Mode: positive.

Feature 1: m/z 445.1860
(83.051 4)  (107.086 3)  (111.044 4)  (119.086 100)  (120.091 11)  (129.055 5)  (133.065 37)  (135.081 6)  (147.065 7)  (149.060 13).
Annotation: C24H29O8+; most likely C24H28O8 as [M+H]+. No structure assigned. Retention time: 4.0 min.
Fragment ions: m/z 119.086 C9H11+ | m/z 129.055 C6H9O3+ | m/z 133.065 C9H9O+ | m/z 135.081 C9H11O+ | m/z 147.065 C6H11O4+ | m/z 149.060 C9H9O2+

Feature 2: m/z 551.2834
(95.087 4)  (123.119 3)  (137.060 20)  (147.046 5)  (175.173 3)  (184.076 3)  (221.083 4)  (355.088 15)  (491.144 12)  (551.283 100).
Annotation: Ion formula C27H44NaO10+; adduct and structure open. Another ion of the same compound would help confirm this. Retention time: 4.1 min.

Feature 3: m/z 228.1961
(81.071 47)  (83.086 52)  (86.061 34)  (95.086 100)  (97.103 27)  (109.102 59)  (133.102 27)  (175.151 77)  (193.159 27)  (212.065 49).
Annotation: [M+H]+ of C13H25NO2, probably 1-(heptan-2-ylamino)cyclopentane-1-carboxylic acid, CCCCCC(C)NC1(C(=O)O)CCCC1. This scan alone may not settle the call. Retention time: 4.1 min.
Chance of each structure for C13H25NO2 [M+H]+: 0.77 1-(heptan-2-ylamino)cyclopentane-1-carboxylic acid, CCCCCC(C)NC1(C(=O)O)CCCC1 | 0.23 not listed
Fragment ions: m/z 81.071 C6H9+ | m/z 83.086 C6H11+ | m/z 86.061 C4H8NO+ | m/z 95.086 C7H11+ | m/z 109.102 C8H13+ | m/z 133.102 C10H13+ | m/z 193.159 C13H21O+

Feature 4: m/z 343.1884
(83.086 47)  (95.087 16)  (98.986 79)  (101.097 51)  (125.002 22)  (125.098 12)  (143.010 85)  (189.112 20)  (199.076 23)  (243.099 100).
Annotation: Best ion formula, uncertain: C17H23N6O2+. The call may need more than this one scan. Retention time: 4.1 min.

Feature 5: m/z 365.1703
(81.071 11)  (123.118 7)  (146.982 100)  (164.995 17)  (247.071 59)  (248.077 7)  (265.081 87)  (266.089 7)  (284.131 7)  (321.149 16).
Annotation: Tentative formulas, best first: C14H31NaO7P+, score 0.42. Retention time: 4.1 min.

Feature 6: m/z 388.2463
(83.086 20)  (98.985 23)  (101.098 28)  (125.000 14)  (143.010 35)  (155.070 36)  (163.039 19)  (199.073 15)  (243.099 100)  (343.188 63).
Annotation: C16H39NO7P+; most likely C16H35O7P as [M+NH4]+. No structure assigned. Likely class: Organic phosphoric acids and derivatives. Retention time: 4.1 min.
Chance of each structure for C16H35O7P [M+NH4]+: 0.10 CCCCOCCOP(=O)(OCCOCC)OCCOCCCC (in silico) | 0.90 not listed
Fragment ions: m/z 83.086 C6H11+ | m/z 98.985 H4O4P+ | m/z 125.000 C2H6O4P+ | m/z 143.010 C2H8O5P+ | m/z 155.070 C8H11O3+ | m/z 199.073 C6H16O5P+ | m/z 243.099 C8H20O6P+ | m/z 343.188 C14H32O7P+

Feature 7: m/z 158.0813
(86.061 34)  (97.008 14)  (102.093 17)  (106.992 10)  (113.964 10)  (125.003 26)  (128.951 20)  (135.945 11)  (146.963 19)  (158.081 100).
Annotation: Best ion formula, uncertain: C7H12NO3+. Another ion of the same compound would help confirm this. Retention time: 4.1 min.

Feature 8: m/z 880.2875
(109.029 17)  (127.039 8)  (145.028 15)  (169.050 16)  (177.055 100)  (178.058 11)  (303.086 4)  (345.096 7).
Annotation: Tentatively COc1cc(C=CC(=O)OCC2OC(COC(C)=O)(OC3OC(COC(C)=O)C(O)C(OC(C)=O)C3OC(C)=O)C(OC(=O)C=Cc3ccc(O)c(OC)c3)C2O)ccc1O or a related isomer (C40H46O21, [M+NH4]+). Retention time: 4.2 min.
Chance of each structure for C40H46O21 [M+NH4]+: 0.30 COc1cc(C=CC(=O)OCC2OC(COC(C)=O)(OC3OC(COC(C)=O)C(OC(C)=O)C(O)C3OC(C)=O)C(OC(=O)C=Cc3ccc(O)c(OC)c3)C2O)ccc1O | 0.19 COc1cc(C=CC(=O)OCC2OC(COC(C)=O)(OC3OC(COC(C)=O)C(O)C(OC(C)=O)C3OC(C)=O)C(OC(=O)C=Cc3ccc(O)c(OC)c3)C2O)ccc1O | 0.09 COc1cc(C=CC(=O)OCC2OC(COC(C)=O)(OC3OC(COC(C)=O)C(OC(C)=O)C(OC(C)=O)C3O)C(OC(=O)C=Cc3ccc(O)c(OC)c3)C2O)ccc1O | 0.42 not listed
Fragment ions: m/z 109.029 C6H5O2+ | m/z 127.039 C6H7O3+ | m/z 145.028 C9H5O2+ | m/z 169.050 C8H9O4+ | m/z 177.055 C10H9O3+ | m/z 303.086 C16H15O6+ | m/z 345.096 C18H17O7+

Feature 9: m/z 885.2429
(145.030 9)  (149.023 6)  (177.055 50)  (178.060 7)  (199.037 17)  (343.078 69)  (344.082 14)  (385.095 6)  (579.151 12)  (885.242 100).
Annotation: Tentatively COc1cc(C=CC(=O)OCC2OC(COC(C)=O)(OC3OC(COC(C)=O)C(O)C(OC(C)=O)C3OC(C)=O)C(OC(=O)C=Cc3ccc(O)c(OC)c3)C2O)ccc1O or a related isomer (C40H46O21, [M+Na]+). Likely class: Carboxylic acids and derivatives. Retention time: 4.2 min.
Chance of each structure for C40H46O21 [M+Na]+: 0.30 COc1cc(C=CC(=O)OCC2OC(COC(C)=O)(OC3OC(COC(C)=O)C(OC(C)=O)C(O)C3OC(C)=O)C(OC(=O)C=Cc3ccc(O)c(OC)c3)C2O)ccc1O | 0.19 COc1cc(C=CC(=O)OCC2OC(COC(C)=O)(OC3OC(COC(C)=O)C(O)C(OC(C)=O)C3OC(C)=O)C(OC(=O)C=Cc3ccc(O)c(OC)c3)C2O)ccc1O | 0.12 COc1cc(C=CC(=O)OCC2OC(COC(C)=O)(OC3OC(COC(C)=O)C(OC(C)=O)C(OC(C)=O)C3O)C(OC(=O)C=Cc3ccc(O)c(OC)c3)C2O)ccc1O | 0.06 COc1cc(C=CC(=O)OCC2OC(CO)(OC3OC(COC(C)=O)C(OC(C)=O)C(OC(C)=O)C3OC(C)=O)C(OC(=O)C=Cc3ccc(O)c(OC)c3)C2O)ccc1O | 0.33 not listed
Fragment ions: m/z 177.055 C10H9O3+ | m/z 199.037 C10H8NaO3+ | m/z 343.078 C16H16NaO7+ | m/z 885.242 precursor

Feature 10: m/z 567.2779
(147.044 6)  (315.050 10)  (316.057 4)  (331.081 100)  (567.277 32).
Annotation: Best ion formula, uncertain: C27H44NaO11+. This scan alone may not settle the call. Some main peaks are unassigned, so the spectrum may be mixed. Retention time: 4.2 min.

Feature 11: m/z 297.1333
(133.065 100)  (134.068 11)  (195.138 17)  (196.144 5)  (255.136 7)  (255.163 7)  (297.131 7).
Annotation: C15H21O6+; most likely C15H20O6 as [M+H]+. No structure assigned. Retention time: 4.2 min.
Fragment ions: m/z 133.065 C9H9O+ | m/z 195.138 C12H19O2+ | m/z 297.131 precursor

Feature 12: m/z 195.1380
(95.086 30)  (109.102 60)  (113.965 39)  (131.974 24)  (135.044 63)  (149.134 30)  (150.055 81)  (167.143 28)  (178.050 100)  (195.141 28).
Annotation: C12H19O2+; most likely C12H18O2 as [M+H]+. No structure assigned. Retention time: 4.2 min.

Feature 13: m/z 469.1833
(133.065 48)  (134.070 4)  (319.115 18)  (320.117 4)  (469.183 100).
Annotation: Best ion formula, uncertain: C24H30NaO8+. Retention time: 4.2 min.
Fragment ions: m/z 133.065 C9H9O+ | m/z 319.115 C15H20NaO6+ | m/z 469.183 precursor

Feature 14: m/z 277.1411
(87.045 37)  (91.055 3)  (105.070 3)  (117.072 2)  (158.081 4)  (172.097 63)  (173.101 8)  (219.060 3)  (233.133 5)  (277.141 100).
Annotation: Best ion formula, uncertain: C14H22NaO4+. Another ion of the same compound would help confirm this. Retention time: 4.2 min.

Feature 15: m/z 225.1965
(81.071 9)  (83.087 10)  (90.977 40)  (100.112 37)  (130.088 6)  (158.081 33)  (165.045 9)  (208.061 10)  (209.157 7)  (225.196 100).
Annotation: Ion formula C13H25N2O+; adduct and structure open. Retention time: 4.2 min.

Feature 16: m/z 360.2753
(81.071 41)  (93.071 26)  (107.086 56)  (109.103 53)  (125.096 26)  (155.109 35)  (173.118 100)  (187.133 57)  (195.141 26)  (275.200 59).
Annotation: Best ion formula, uncertain: C19H38NO5+. This scan alone may not settle the call. Retention time: 4.3 min.

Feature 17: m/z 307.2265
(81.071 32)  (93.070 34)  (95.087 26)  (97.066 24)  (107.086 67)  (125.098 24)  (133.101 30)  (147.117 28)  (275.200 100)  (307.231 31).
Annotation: Ion formula C19H31O3+; adduct and structure open. This scan alone may not settle the call. Retention time: 4.3 min.

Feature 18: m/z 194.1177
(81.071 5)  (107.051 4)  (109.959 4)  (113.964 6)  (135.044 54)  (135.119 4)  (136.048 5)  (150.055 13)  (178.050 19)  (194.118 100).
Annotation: C11H16NO2+; most likely C11H15NO2 as [M+H]+. No structure assigned. Retention time: 4.3 min.
Fragment ions: m/z 81.071 C6H9+ | m/z 135.044 C8H7O2+ | m/z 150.055 C8H8NO2+ | m/z 194.118 precursor

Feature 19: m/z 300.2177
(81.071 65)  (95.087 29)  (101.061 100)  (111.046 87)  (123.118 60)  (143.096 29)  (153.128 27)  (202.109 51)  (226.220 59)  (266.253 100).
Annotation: Best ion formula, uncertain: C16H30NO4+. This scan alone may not settle the call. Some main peaks are unassigned, so the spectrum may be mixed. Retention time: 4.3 min.

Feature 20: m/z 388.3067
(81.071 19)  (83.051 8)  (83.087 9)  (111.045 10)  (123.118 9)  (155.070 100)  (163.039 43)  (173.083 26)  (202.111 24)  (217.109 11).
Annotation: Best ion formula, uncertain: C21H42NO5+. This scan alone may not settle the call. Retention time: 4.3 min.

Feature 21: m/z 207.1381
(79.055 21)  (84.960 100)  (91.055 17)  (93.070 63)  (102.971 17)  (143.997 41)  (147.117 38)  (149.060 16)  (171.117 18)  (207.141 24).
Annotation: Ion formula C13H19O2+; adduct and structure open. Retention time: 4.3 min.

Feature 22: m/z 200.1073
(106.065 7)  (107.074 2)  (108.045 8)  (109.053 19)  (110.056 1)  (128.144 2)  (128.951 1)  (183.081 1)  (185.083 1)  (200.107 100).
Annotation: C13H14NO+; most likely C13H13NO as [M+H]+. No structure assigned. Retention time: 4.4 min.
Chance of each structure for C13H13NO [M+H]+: 0.16 p-(p-Toluidino)phenol, Cc1ccc(Nc2ccc(O)cc2)cc1 | 0.03 4-(2-methylanilino)phenol, Cc1ccccc1Nc1ccc(O)cc1 | 0.81 not listed
Fragment ions: m/z 106.065 C7H8N+ | m/z 107.074 C7H9N+• | m/z 108.045 C6H6NO+ | m/z 109.053 C6H7NO+• | m/z 200.107 precursor

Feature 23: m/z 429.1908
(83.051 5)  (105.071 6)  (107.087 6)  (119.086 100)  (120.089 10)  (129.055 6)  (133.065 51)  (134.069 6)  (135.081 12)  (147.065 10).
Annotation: Best ion formula, uncertain: C24H29O7+. This scan alone may not settle the call. Retention time: 4.4 min.
Fragment ions: m/z 119.086 C9H11+ | m/z 129.055 C6H9O3+ | m/z 133.065 C9H9O+ | m/z 135.081 C9H11O+ | m/z 147.065 C6H11O4+

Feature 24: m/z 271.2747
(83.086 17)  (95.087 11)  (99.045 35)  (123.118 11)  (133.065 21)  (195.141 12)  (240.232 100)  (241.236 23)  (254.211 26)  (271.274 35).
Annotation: C16H35N2O+; most likely C16H34N2O as [M+H]+. No structure assigned. Retention time: 4.4 min.

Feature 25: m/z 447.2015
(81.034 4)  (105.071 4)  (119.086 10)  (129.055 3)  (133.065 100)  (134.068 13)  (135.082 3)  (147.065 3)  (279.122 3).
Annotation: C24H31O8+; most likely C24H30O8 as [M+H]+. No structure assigned. Retention time: 4.4 min.
Fragment ions: m/z 81.034 C5H5O+ | m/z 119.086 C9H11+ | m/z 133.065 C9H9O+

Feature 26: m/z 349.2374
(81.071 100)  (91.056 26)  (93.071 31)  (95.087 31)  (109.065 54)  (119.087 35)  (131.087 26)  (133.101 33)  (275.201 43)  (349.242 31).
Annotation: Ion formula C21H33O4+; adduct and structure open. This scan alone may not settle the call. Retention time: 4.4 min.

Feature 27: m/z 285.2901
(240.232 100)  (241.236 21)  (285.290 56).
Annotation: [M+H]+ of C17H36N2O; probably N-[3-(Dimethylamino)propyl]dodecanamide, CCCCCCCCCCCC(=O)NCCCN(C)C or a near isomer. Retention time: 4.4 min.
Chance of each structure for C17H36N2O [M+H]+: 0.90 N-[3-(Dimethylamino)propyl]dodecanamide, CCCCCCCCCCCC(=O)NCCCN(C)C | 0.10 not listed
Fragment ions: m/z 240.232 C15H30NO+ | m/z 285.290 precursor

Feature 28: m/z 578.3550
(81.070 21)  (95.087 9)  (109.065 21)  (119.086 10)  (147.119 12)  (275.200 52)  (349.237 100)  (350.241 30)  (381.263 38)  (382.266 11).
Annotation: Fragments with one fitting formula: 119.086 C9H11+, 109.065 C7H9O+, 81.070 C6H9+. Retention time: 4.4 min.

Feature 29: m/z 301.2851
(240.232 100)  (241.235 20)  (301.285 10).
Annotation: [M+H]+ of C17H36N2O2; probably lauramidopropyl dimethylamine oxide, CCCCCCCCCCCC(=O)NCCC[N+](C)(C)[O-] or a near isomer. Likely class: Fatty Acyls. Retention time: 4.4 min.
Chance of each structure for C17H36N2O2 [M+H]+: 0.76 lauramidopropyl dimethylamine oxide, CCCCCCCCCCCC(=O)NCCC[N+](C)(C)[O-] | 0.24 not listed
Fragment ions: m/z 240.232 C15H30NO+ | m/z 301.285 precursor

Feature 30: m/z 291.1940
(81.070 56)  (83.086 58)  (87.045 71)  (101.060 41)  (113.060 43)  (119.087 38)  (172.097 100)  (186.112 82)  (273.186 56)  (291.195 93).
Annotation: Best ion formula, uncertain: C18H27O3+. Retention time: 4.4 min.

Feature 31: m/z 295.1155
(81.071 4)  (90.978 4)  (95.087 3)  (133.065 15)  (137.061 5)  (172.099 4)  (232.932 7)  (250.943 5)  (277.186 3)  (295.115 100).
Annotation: Best ion formula, uncertain: C13H20NaO6+. Another ion of the same compound would help confirm this. Retention time: 4.5 min.

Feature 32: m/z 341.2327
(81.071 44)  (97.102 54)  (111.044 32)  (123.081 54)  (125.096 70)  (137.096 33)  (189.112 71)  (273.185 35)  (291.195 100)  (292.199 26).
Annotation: A weak lead: FA 18:3;O3 methyl ester, C19H32O5, [M+H]+. Retention time: 4.5 min.
Fragment ions: m/z 97.102 C7H13+ | m/z 111.044 C6H7O2+ | m/z 123.081 C8H11O+ | m/z 125.096 C8H13O+ | m/z 137.096 C9H13O+ | m/z 189.112 C9H17O4+ | m/z 273.185 C18H25O2+ | m/z 291.195 C18H27O3+

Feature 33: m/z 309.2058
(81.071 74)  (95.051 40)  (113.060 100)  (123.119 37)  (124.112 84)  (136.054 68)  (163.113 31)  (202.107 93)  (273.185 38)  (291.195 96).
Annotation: Ion formula C18H29O4+; adduct and structure open. Retention time: 4.5 min.

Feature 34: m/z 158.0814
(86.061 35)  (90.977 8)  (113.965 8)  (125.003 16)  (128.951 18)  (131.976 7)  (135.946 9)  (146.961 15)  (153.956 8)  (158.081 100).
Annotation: Ion formula C7H12NO3+; adduct and structure open. Another ion of the same compound would help confirm this. Retention time: 4.5 min.

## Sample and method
Sample origin: Zea mays
Instrument: Q-Exactive
Health: infected
Method: Q-Exactive LC-MS/MS
Title: 3D-Maize I
Keywords: Maize, Metabolomics, LC-MS/MS
